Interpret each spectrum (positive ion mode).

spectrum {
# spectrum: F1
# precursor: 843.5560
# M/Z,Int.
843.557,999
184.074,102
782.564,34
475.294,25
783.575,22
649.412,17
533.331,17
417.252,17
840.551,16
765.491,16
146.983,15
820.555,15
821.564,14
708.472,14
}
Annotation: Unknown. Elutes at 645 s.

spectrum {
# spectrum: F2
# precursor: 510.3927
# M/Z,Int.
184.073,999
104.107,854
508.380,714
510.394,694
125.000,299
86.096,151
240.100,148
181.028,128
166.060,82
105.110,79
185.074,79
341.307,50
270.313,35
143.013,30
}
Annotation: Ion C26H57NO6P+, likely [M+H]+ of C26H56NO6P; structure open. Elutes at 470 s.

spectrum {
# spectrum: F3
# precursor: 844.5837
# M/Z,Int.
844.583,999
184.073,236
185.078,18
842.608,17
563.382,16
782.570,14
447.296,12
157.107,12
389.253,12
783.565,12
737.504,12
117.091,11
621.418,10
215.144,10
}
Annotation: Ion formula probably C49H83NO8P+. A better scan would help confirm this. Elutes at 632 s.

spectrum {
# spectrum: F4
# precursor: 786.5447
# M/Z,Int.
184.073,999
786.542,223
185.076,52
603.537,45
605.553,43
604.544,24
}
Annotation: Ion formula probably C46H77NO7P+. Another ion of the same compound would help confirm this. Elutes at 606 s.

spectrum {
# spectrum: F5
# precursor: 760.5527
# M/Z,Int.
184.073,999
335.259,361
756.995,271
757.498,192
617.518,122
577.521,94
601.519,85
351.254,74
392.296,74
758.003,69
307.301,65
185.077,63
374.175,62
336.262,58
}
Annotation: Ion formula probably C41H79NO9P+. Elutes at 616 s.

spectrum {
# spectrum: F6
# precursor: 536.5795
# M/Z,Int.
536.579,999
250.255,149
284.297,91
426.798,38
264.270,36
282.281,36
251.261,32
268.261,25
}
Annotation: Ion formula probably C36H74NO+. A better scan would help confirm this. Elutes at 703 s.
Chance of each structure for C36H73NO [M+H]+: N-octadecyloctadecan-1-imine oxide, CCCCCCCCCCCCCCCCCC=[N+]([O-])CCCCCCCCCCCCCCCCCC: 0.24 | N-octadecyloctadecanamide, CCCCCCCCCCCCCCCCCCNC(=O)CCCCCCCCCCCCCCCCC: 0.15 | 16-methyl-N-(16-methylheptadecyl)heptadecanamide, CC(C)CCCCCCCCCCCCCCCNC(=O)CCCCCCCCCCCCCCC(C)C: 0.08 | something else: 0.53

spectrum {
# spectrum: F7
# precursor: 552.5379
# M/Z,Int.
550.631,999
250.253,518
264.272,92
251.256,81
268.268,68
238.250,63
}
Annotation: Ion formula probably C35H70NO3+. A better scan would help confirm this. Elutes at 706 s.

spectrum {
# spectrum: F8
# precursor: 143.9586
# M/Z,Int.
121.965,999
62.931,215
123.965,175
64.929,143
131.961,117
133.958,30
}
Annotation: Likely inorganic or metal-containing ion. Elutes at 742 s.

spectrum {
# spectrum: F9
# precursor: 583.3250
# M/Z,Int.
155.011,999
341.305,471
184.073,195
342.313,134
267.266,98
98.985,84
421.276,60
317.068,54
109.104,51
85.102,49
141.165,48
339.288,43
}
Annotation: Likely the lipid LPI 18:0 (C27H53O12P, [M+H-H2O]+). Elutes at 447 s.

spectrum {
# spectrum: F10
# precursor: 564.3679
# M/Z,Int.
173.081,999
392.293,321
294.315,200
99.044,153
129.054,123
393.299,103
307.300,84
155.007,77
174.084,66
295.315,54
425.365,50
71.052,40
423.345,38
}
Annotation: Ion formula probably C28H55NO8P+. Elutes at 492 s.

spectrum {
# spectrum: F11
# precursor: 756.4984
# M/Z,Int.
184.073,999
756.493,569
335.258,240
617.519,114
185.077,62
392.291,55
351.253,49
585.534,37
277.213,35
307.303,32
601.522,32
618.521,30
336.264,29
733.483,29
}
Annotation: Likely the lipid PC 36:8 (C44H72NO8P, [M+H-H2O]+). A better scan would help confirm this. Elutes at 617 s.

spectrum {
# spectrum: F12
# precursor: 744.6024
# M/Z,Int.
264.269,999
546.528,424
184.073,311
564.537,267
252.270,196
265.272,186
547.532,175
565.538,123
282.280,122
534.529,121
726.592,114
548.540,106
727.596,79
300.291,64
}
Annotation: Neutral losses: H2O to 726.592, C6H12O6 to 564.537. Candidate ion formulas, none certain: C41H83N3O6P+ (94% of fragment height); C49H78NO4+ (90% of fragment height). Elutes at 651 s.

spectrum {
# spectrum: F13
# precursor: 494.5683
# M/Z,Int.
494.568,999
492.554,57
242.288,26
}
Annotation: Ion formula C34H72N+; adduct and structure open. Elutes at 580 s.

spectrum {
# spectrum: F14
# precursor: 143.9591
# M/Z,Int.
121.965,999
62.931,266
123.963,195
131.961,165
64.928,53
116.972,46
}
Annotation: Likely inorganic or metal-containing ion. Elutes at 693 s.

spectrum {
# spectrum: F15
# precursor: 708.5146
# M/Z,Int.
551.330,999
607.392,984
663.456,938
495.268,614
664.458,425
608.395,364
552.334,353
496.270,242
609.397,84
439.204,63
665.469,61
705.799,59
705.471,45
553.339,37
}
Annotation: Neutral losses: C2H7N to 663.456. Candidate ion formulas, none certain: C37H75NO9P+ (92% of fragment height). Elutes at 710 s.

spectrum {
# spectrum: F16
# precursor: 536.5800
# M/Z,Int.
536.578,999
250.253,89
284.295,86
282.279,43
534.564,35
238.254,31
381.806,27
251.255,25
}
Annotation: Ion formula probably C36H74NO+. Elutes at 706 s.
Chance of each structure for C36H73NO [M+H]+: N-octadecyloctadecanamide, CCCCCCCCCCCCCCCCCCNC(=O)CCCCCCCCCCCCCCCCC: 0.46 | something else: 0.54

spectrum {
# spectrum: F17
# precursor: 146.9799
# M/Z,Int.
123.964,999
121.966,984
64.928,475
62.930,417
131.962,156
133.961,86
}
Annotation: Likely inorganic or metal-containing ion. Elutes at 739 s.

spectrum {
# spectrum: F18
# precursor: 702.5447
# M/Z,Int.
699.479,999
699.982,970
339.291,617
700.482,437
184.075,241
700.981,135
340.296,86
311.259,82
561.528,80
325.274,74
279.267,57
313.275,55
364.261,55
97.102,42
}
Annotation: Ion formula C39H77NO7P+; adduct and structure open. A better scan would help confirm this. Some main peaks are unassigned, so the spectrum may be mixed. Elutes at 572 s.

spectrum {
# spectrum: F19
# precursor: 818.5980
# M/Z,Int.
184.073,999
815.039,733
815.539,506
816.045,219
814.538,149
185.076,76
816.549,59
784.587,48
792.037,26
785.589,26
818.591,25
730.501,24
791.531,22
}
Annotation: Ion formula probably C44H85NO10P+. A better scan would help confirm this. Some main peaks are unassigned, so the spectrum may be mixed. Elutes at 637 s.

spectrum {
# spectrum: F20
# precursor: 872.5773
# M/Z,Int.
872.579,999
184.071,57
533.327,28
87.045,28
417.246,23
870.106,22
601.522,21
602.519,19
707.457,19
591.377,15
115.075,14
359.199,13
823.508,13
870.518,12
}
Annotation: Ion formula probably C50H83NO9P+. A better scan would help confirm this. Elutes at 654 s.

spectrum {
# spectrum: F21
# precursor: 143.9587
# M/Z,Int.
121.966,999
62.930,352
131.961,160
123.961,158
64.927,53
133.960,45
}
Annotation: Likely inorganic or metal-containing ion. Elutes at 744 s.

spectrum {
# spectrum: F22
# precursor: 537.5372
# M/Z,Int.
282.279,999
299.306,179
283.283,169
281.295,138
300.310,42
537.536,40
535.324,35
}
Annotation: [M+H]+ of C34H68N2O2; a weak lead is N-[2-(hexadecanoylamino)ethyl]hexadecanamide, CCCCCCCCCCCCCCCC(=O)NCCNC(=O)CCCCCCCCCCCCCCC or something close to it. Elutes at 719 s.
Chance of each structure for C34H68N2O2 [M+H]+: N-[2-(hexadecanoylamino)ethyl]hexadecanamide, CCCCCCCCCCCCCCCC(=O)NCCNC(=O)CCCCCCCCCCCCCCC: 0.68 | something else: 0.32

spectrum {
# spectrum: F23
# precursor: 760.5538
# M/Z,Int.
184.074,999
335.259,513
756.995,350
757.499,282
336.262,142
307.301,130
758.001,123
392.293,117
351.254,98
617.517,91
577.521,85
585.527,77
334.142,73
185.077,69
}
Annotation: Ion formula probably C41H79NO9P+. Elutes at 617 s.

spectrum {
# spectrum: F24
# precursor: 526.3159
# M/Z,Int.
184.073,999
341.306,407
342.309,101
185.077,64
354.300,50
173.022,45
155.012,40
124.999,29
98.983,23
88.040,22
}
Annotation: A weak lead: LPS 18:0, C24H48NO9P, [M+H]+. Elutes at 452 s.

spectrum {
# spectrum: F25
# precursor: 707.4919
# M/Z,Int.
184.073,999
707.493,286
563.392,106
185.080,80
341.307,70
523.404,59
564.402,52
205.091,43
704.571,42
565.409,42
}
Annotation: Candidate ion formulas, none certain: C44H67O7+ (86% of fragment height). Elutes at 487 s.

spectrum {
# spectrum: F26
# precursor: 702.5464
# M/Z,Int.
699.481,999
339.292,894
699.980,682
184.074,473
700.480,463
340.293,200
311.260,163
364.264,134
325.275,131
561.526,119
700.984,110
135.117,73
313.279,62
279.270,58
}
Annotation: Neutral losses: C2H8NO4P to 561.526. Ion formula C39H77NO7P+; adduct and structure open. Some main peaks are unassigned, so the spectrum may be mixed. Elutes at 570 s.

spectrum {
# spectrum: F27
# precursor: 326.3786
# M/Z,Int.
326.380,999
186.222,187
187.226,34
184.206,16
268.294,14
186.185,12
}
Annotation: [M]+ of C22H48N; a weak lead is Didecyl-dimethylammonium, CCCCCCCCCC[N+](C)(C)CCCCCCCCCC or something close to it. Elutes at 473 s.
Chance of each structure for C22H48N [M]+: Didecyl-dimethylammonium, CCCCCCCCCC[N+](C)(C)CCCCCCCCCC: 0.56 | something else: 0.44

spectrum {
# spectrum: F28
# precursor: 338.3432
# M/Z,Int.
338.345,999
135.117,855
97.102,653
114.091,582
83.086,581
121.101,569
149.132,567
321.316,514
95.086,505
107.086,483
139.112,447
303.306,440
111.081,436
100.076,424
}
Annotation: Neutral losses: NH3 to 321.316, H2O + NH3 to 303.306. A weak lead: FA 22:1 amide, C22H43NO, [M+H]+. Elutes at 584 s.

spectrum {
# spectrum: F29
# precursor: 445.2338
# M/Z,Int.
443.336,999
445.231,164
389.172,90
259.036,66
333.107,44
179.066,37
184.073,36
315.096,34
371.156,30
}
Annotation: Ion formula probably C20H39NaO7P+. Some main peaks are unassigned, so the spectrum may be mixed. Elutes at 481 s.

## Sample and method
Source given for the study: food metagenome
Acquired on: maXis
Extract: ethanol-water (19:1)
Material: Mouse
Setting: solid material, frozen
Method: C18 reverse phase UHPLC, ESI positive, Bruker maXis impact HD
Data set: GFOP - Food - Beverage - Data set 1
